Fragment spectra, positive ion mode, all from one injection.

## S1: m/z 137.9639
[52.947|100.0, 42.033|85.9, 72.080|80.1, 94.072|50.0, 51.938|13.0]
No confident formula. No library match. It comes off at 4340 s.

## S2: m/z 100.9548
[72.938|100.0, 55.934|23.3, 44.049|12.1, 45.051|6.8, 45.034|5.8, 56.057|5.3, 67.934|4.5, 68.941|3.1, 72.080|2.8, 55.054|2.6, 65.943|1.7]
Losses from the precursor: CH3NO to 55.934. No confident formula. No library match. It comes off at 4341 s.

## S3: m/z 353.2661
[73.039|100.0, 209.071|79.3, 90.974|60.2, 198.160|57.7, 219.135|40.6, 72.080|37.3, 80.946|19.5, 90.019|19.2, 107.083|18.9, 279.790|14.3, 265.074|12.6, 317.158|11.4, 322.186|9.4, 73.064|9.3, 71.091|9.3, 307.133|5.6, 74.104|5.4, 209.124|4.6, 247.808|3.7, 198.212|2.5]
Fragments with one fitting formula: 73.039 C2H5N2O+, 72.080 C4H10N+. No confident formula. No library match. It comes off at 4370 s.

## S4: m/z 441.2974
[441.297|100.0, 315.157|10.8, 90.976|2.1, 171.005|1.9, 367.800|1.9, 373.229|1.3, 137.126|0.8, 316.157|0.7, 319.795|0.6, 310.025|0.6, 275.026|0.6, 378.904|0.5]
Tentatively Diisononyl phthalate, CC(C)CCCCCCOC(=O)c1ccccc1C(=O)OCCCCCCC(C)C or a related isomer (C26H42O4, [M+Na]+). Likely class: Benzene and substituted derivatives. Another ion of the same compound would help confirm this. It comes off at 4384 s.
Peaks:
- m/z 315.157 C17H24NaO4+
- m/z 441.297 C26H42NaO4+ precursor

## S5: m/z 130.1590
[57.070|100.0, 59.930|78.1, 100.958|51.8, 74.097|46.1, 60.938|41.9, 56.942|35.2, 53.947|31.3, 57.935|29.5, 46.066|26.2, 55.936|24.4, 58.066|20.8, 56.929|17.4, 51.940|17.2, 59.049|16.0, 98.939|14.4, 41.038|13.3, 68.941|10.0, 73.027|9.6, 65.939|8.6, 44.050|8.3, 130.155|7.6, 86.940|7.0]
Ion formula C8H20N+; adduct and structure open. Some main peaks are unassigned, so the spectrum may be mixed. It comes off at 4386 s.

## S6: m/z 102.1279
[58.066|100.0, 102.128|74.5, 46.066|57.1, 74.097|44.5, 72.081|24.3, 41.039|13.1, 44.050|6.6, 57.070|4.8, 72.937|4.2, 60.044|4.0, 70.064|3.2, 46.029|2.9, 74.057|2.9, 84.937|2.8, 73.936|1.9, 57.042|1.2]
Tentatively Triethylamine, CCN(CC)CC or a related isomer (C6H15N, [M+H]+). Likely class: Organonitrogen compounds. It comes off at 4393 s.
Peaks:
- m/z 41.039 C3H5+ loss of C3H11N
- m/z 44.050 C2H6N+ loss of C4H10
- m/z 46.066 C2H8N+ loss of C4H8
- m/z 57.070 C4H9+ loss of C2H7N
- m/z 58.066 C3H8N+ loss of C3H8
- m/z 72.081 C4H10N+ loss of C2H6
- m/z 74.097 C4H12N+ loss of C2H4
- m/z 102.128 C6H16N+ precursor
Possible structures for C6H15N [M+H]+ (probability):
- Triethylamine, CCN(CC)CC (0.48)
- not listed (0.52)

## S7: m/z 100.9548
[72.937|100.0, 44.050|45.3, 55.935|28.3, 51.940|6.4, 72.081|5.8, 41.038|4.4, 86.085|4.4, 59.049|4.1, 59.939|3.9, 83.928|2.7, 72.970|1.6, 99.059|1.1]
No confident formula. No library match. It comes off at 4401 s.

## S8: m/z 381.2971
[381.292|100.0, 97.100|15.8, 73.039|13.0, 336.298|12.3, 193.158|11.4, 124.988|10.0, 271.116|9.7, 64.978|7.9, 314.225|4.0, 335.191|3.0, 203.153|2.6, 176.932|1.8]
Fragments with one fitting formula: 97.100 C7H13+, 73.039 C2H5N2O+. Ranked ion formulas (unconfirmed): C19H37N6O2+ (score 0.10, explains 53%). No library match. It comes off at 4409 s.

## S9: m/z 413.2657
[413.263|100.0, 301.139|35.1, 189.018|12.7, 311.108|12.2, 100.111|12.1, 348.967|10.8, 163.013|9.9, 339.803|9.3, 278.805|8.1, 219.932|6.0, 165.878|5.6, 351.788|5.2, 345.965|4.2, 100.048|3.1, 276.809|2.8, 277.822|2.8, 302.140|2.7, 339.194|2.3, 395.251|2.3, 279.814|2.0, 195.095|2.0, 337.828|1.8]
Tentatively Diisooctyl phthalate, CC(C)CCCCCOC(=O)c1ccccc1C(=O)OCCCCCC(C)C or a related isomer (C24H38O4, [M+Na]+). It comes off at 4419 s.

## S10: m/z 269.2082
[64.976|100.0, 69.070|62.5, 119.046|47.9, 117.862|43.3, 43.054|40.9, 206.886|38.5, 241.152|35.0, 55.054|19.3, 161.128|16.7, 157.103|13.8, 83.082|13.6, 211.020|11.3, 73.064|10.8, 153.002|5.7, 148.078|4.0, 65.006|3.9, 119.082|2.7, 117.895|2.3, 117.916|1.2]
Tentative composition C14H30NaO3+. Some main peaks are unassigned, so the spectrum may be mixed. It comes off at 4436 s.

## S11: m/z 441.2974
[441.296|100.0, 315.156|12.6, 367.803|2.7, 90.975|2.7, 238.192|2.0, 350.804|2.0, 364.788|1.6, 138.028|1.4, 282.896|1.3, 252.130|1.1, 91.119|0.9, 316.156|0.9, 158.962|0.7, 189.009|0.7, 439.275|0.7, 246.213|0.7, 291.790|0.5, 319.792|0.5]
Tentative composition C26H42NaO4+. The call may need more than this one scan. It comes off at 4451 s.
Peaks:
- m/z 315.156 C17H24NaO4+
- m/z 441.296 C26H42NaO4+ precursor
Possible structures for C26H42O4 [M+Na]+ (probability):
- Diisononyl phthalate, CC(C)CCCCCCOC(=O)c1ccccc1C(=O)OCCCCCCC(C)C (0.46)
- Bis(3,5,5-trimethylhexyl) phthalate, CC(CCOC(=O)c1ccccc1C(=O)OCCC(C)CC(C)(C)C)CC(C)(C)C (0.03)
- Dinonyl phthalate, CCCCCCCCCOC(=O)c1ccccc1C(=O)OCCCCCCCCC (0.03)
- not listed (0.48)

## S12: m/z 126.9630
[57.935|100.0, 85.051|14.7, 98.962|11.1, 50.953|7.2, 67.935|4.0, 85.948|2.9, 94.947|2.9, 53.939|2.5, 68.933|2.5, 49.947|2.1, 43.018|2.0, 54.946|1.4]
Likely inorganic or metal-containing ion. It comes off at 4453 s.

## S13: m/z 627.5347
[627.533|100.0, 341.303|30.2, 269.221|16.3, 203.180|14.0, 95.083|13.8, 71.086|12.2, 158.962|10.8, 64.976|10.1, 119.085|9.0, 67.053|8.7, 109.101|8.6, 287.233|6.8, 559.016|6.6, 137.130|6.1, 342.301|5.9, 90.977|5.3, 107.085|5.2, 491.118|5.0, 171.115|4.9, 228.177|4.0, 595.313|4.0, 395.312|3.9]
Tentative composition C41H71O4+. It comes off at 4454 s.

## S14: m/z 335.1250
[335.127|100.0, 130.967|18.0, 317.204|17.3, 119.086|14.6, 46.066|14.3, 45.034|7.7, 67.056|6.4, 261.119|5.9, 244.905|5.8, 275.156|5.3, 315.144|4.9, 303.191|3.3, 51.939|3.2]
Fragments with one fitting formula: 119.086 C9H11+, 46.066 C2H8N+, 45.034 C2H5O+. No confident formula. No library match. It comes off at 4464 s.

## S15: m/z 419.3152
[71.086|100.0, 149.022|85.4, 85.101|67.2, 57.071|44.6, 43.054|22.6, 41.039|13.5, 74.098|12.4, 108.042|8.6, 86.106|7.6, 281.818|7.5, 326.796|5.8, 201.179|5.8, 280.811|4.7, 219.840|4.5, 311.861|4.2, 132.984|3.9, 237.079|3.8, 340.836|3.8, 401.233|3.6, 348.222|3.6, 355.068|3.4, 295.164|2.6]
Tentative composition C26H43O4+. The call may need more than this one scan. It comes off at 4467 s.
Peaks:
- m/z 41.039 C3H5+
- m/z 43.054 C3H7+
- m/z 71.086 C5H11+
- m/z 85.101 C6H13+

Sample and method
Sample origin: Homo sapiens
Acquired on: 6545 Q-TOF LC/MS
Study: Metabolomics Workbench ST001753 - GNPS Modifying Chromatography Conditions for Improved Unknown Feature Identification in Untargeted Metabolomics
Keywords: GNPS
